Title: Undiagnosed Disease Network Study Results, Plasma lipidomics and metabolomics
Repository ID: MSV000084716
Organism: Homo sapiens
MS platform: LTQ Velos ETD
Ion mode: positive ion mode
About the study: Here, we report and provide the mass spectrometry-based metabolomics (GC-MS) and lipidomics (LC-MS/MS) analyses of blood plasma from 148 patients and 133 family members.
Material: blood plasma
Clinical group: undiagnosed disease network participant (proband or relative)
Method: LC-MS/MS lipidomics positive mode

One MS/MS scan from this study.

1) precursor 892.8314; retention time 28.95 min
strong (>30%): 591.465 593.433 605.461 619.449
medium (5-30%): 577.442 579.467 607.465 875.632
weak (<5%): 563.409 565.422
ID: Ion formula probably C56H110NO6+. Much of the strong signal is not assigned to this ion.
